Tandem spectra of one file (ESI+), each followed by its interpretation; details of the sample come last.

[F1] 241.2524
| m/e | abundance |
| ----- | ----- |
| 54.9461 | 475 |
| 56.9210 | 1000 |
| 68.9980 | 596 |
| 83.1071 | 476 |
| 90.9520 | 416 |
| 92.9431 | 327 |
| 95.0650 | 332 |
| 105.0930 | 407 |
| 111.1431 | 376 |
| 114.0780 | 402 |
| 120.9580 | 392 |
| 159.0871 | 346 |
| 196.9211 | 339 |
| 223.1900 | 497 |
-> Best ion formula, uncertain: C16H33O+. Much of the strong signal is not assigned to this ion. Retention time: 58.2 min.

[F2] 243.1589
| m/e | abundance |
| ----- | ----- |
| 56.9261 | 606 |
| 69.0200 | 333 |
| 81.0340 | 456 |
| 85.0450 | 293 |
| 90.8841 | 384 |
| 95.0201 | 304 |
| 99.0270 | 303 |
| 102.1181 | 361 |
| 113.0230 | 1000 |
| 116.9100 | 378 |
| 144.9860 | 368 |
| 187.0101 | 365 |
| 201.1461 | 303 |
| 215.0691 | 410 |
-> Main product ions: 113.0230 C5H5O3+, 81.0340 C5H5O+. Best ion formula, uncertain: C13H23O4+. Much of the strong signal is not assigned to this ion. Retention time: 58.4 min.

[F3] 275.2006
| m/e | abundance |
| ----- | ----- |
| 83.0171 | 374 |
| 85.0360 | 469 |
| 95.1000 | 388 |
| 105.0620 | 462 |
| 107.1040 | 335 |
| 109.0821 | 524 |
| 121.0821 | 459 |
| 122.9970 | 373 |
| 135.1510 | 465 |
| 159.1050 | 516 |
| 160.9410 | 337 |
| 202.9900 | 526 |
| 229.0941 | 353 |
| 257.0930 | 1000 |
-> Best ion formula, uncertain: C18H27O2+. Much of the strong signal is not assigned to this ion. Retention time: 58.5 min.

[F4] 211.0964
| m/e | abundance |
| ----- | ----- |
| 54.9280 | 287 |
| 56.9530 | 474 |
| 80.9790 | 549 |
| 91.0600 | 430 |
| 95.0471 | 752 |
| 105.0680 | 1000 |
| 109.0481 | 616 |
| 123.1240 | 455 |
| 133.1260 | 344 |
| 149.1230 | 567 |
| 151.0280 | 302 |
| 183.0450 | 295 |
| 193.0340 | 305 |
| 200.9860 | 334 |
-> Best ion formula, uncertain: C11H15O4+. Much of the strong signal is not assigned to this ion. Retention time: 58.4 min.

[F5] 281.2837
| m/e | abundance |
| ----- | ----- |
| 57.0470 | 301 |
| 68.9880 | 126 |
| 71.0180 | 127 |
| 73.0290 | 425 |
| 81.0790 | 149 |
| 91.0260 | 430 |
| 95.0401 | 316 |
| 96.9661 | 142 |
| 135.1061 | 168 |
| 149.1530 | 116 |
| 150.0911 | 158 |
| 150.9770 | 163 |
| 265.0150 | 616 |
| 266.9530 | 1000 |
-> Unknown. Retention time: 58.2 min.

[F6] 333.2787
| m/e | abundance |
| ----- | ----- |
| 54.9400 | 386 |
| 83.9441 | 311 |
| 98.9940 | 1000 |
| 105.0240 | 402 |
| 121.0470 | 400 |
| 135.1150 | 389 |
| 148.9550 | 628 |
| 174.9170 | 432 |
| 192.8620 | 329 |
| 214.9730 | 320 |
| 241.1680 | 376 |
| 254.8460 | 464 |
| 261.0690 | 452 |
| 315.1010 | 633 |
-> Best ion formula, uncertain: C22H37O2+. Much of the strong signal is not assigned to this ion. Retention time: 58.5 min.

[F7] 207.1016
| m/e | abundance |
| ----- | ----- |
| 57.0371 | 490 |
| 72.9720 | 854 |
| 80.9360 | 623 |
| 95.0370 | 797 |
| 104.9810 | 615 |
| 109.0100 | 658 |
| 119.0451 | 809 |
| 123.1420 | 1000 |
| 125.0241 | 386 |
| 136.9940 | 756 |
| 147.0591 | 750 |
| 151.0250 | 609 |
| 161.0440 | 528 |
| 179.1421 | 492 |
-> Best ion formula, uncertain: C12H15O3+. Much of the strong signal is not assigned to this ion. Retention time: 58.4 min.

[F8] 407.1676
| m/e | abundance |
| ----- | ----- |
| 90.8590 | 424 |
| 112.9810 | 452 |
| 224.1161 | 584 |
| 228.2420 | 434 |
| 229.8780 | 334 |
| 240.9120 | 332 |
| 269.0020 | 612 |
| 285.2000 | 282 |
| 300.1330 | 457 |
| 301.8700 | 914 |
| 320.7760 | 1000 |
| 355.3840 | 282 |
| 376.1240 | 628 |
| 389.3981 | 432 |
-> Losses from the precursor: CH5N to 376.1240. Retention time: 58.2 min.

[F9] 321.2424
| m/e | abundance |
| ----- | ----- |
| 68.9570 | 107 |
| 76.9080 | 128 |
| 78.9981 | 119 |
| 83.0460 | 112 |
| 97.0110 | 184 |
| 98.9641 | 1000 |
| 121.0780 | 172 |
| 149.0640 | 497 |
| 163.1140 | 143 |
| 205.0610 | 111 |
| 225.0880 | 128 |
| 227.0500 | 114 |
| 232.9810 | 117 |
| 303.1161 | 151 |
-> Best ion formula, uncertain: C20H33O3+. Much of the strong signal is not assigned to this ion. Retention time: 58.6 min.

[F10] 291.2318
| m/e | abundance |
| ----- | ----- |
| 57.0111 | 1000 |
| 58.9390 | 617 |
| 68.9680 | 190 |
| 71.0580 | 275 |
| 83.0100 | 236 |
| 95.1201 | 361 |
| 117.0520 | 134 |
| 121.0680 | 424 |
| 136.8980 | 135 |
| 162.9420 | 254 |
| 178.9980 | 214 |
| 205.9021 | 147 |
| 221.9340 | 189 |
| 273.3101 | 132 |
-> Best ion formula, uncertain: C19H31O2+. Much of the strong signal is not assigned to this ion. Retention time: 58.3 min.

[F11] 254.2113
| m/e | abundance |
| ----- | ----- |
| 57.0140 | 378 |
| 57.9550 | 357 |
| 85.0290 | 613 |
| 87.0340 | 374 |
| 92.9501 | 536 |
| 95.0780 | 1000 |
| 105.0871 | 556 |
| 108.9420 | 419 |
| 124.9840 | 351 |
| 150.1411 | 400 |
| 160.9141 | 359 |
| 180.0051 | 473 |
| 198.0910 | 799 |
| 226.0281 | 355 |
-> Best ion formula, uncertain: C15H28NO2+. Much of the strong signal is not assigned to this ion. Retention time: 58.4 min.

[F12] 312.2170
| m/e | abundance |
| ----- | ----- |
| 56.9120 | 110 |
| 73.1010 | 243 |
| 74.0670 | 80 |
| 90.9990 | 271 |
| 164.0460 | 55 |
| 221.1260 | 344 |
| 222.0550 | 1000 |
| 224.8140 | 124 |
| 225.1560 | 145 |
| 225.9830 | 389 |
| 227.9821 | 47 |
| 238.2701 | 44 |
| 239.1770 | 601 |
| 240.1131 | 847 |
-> Best ion formula, uncertain: C17H30NO4+. Much of the strong signal is not assigned to this ion. Retention time: 58.5 min.

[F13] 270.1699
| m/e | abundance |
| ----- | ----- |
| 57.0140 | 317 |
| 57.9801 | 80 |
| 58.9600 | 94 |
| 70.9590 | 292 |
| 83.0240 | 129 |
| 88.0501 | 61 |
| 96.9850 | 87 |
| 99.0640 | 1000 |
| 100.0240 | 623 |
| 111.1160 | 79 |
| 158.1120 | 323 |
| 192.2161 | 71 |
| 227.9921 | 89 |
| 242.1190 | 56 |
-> Not annotated. Retention time: 58.6 min.

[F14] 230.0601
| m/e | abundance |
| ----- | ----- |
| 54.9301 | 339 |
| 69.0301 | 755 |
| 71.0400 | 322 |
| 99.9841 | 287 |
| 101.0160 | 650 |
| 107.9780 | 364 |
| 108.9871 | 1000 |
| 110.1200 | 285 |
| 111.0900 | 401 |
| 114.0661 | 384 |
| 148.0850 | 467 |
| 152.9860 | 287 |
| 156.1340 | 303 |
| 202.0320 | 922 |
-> Not annotated. Retention time: 58.5 min.

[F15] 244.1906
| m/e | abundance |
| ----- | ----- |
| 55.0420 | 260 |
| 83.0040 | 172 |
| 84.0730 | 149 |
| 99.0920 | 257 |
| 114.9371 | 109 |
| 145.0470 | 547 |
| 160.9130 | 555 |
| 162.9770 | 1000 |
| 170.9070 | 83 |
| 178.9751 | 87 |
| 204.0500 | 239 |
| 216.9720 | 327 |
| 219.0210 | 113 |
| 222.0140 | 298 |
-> Best ion formula, uncertain: C13H26NO3+. Much of the strong signal is not assigned to this ion. Retention time: 58.6 min.

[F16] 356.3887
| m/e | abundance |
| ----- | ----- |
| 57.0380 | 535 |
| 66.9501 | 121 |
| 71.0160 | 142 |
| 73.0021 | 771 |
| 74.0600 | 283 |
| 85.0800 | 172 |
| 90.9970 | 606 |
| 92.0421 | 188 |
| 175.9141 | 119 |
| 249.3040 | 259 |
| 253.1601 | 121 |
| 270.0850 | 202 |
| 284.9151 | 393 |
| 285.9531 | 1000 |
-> Not annotated. Retention time: 58.6 min.

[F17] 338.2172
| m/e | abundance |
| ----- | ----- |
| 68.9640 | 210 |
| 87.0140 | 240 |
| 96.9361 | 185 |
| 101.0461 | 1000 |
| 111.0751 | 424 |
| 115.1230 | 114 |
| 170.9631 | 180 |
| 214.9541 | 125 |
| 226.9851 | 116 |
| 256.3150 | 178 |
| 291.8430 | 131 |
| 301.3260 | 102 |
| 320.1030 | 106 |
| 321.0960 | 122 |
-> No annotation. Retention time: 58.3 min.

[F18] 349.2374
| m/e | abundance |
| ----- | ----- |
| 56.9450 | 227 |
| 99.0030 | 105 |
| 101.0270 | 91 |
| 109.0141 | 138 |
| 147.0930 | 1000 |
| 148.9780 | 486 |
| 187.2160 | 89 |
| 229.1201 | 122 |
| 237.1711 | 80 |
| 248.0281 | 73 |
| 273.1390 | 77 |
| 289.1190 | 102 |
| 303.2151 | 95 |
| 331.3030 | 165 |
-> Best ion formula, uncertain: C21H33O4+. Much of the strong signal is not assigned to this ion. Retention time: 58.6 min.

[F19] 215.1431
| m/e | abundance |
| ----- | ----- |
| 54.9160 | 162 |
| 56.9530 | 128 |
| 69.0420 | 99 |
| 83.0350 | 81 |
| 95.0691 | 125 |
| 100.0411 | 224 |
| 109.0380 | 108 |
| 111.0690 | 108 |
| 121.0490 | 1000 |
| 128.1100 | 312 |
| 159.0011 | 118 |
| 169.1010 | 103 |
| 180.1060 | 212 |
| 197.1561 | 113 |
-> Losses from the precursor: H2O + NH3 to 180.1060, C2H6O to 169.1010. Retention time: 58.4 min.

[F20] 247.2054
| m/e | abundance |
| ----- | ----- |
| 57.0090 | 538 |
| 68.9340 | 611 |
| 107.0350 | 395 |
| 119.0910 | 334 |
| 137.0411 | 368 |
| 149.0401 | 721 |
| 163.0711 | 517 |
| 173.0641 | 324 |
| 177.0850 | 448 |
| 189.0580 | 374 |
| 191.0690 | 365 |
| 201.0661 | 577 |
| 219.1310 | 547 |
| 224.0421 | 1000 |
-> No annotation. Retention time: 58.3 min.

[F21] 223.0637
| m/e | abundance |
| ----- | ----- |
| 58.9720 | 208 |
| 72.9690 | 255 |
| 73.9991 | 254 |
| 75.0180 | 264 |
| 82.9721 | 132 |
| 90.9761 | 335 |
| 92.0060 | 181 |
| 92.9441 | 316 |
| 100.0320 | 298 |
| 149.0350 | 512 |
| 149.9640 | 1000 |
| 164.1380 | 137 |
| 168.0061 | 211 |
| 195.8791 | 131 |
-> No annotation. Retention time: 58.5 min.

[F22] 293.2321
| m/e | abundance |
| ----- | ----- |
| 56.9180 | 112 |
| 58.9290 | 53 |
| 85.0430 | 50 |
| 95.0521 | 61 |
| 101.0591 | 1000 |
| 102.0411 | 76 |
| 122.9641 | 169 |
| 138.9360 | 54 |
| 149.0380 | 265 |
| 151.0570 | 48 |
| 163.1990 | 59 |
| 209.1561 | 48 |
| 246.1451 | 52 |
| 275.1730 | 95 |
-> Best ion formula, uncertain: C15H33O5+. Estimated probability 0.54. Retention time: 58.2 min.

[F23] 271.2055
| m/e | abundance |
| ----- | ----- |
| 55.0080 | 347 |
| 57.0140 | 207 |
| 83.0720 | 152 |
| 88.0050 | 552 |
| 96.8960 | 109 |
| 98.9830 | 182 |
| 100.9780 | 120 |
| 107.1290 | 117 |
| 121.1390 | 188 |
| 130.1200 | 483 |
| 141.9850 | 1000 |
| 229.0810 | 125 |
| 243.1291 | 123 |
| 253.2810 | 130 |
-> No confident match or formula. Retention time: 58.2 min.

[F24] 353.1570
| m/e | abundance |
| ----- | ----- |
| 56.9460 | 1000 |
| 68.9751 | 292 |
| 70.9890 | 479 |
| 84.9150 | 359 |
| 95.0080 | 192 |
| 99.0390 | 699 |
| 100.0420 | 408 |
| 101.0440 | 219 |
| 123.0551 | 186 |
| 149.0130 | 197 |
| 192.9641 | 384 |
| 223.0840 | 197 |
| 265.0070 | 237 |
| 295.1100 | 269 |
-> Not annotated. Retention time: 58.2 min.

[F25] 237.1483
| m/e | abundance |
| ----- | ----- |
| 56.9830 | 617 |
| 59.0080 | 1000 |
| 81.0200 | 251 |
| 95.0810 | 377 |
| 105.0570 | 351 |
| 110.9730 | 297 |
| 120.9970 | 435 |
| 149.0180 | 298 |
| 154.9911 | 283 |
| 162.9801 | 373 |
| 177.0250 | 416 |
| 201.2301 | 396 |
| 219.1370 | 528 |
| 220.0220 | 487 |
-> Losses from the precursor: H2O to 219.1370. Best ion formula, uncertain: C14H21O3+. Much of the strong signal is not assigned to this ion. Retention time: 58.2 min.

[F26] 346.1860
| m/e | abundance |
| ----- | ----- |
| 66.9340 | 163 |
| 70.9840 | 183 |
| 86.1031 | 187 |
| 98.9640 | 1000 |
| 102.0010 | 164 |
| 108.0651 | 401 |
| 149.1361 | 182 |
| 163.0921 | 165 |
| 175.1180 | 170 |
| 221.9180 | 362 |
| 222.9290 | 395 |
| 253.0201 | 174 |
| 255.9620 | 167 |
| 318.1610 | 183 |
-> Unassigned. Retention time: 58.4 min.

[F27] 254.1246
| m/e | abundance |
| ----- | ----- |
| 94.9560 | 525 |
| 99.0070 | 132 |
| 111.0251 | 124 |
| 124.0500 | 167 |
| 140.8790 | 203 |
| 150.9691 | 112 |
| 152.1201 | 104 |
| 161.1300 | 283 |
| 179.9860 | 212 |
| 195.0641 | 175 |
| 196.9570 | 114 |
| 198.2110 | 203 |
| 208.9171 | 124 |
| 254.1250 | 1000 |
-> Not annotated. Retention time: 58.3 min.

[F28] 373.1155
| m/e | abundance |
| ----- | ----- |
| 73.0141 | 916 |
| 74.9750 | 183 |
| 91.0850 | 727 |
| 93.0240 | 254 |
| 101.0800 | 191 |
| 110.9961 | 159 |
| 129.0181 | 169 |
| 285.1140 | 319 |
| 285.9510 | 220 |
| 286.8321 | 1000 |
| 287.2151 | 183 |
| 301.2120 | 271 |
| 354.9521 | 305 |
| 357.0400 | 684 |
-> Unassigned. Retention time: 58.2 min.

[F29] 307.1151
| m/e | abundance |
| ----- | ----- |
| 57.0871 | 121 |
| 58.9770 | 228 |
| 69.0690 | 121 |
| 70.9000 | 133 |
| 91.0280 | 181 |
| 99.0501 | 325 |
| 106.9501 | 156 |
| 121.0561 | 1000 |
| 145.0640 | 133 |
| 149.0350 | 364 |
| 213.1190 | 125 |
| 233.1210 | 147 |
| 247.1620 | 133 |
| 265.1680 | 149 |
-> Best ion formula, uncertain: C14H20NaO6+. This ion alone may not settle the call. Much of the strong signal is not assigned to this ion. Retention time: 58.2 min.

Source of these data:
Sample origin: Homo sapiens
MS platform: Orbitrap Eclipse
Study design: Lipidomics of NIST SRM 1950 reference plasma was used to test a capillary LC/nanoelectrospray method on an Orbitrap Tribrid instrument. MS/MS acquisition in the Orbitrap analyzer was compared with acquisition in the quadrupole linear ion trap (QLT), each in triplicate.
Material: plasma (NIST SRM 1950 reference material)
Method: MS/MS in quadrupole linear ion trap
Data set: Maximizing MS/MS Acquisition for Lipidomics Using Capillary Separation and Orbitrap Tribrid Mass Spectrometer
Tags: lipidomics, nanoLC, tribrid instrument
